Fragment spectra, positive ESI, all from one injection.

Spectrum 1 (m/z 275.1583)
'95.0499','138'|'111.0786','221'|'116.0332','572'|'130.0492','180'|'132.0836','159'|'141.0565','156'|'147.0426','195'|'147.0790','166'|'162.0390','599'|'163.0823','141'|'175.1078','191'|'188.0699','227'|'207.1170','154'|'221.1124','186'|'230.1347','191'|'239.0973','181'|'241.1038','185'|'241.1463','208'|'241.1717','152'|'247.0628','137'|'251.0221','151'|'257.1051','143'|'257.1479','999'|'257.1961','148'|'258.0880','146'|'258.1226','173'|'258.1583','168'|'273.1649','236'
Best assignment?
Precursor loses H2O to 257.1479, H2S to 241.1717. Low-mass fragments fit 130.0492 C5H8NO3+, 116.0332 C4H6NO3+. It comes off at 2.0 min.

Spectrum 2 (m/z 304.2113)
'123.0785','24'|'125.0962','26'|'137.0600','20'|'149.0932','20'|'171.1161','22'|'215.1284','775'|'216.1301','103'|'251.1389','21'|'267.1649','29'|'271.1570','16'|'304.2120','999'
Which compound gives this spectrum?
Ion formula probably C15H30NO5+. This spectrum alone may not be enough to confirm it. It comes off at 2.7 min.
Peak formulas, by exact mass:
m/z 215.1284 C11H19O4+ (C4H11NO lost)
m/z 304.2120 precursor

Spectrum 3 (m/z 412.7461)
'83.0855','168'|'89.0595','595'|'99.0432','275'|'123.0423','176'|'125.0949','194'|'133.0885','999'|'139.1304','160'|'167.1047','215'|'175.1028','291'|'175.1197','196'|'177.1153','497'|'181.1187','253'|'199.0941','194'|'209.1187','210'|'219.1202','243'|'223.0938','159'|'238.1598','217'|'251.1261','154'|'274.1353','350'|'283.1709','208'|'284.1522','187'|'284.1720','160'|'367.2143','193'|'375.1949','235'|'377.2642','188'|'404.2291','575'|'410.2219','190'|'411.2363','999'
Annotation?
Low-mass fragments fit 89.0595 C4H9O2+, 83.0855 C6H11+. It comes off at 3.3 min.

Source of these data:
Source given for the study: Homo sapiens
Instrument: maXis
Preparation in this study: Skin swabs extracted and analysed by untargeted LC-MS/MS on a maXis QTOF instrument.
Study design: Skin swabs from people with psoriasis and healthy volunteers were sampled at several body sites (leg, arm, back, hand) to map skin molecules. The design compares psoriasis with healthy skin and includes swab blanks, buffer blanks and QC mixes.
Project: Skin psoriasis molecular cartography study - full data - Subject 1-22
Keywords: Skin, Psoriasis
Accession: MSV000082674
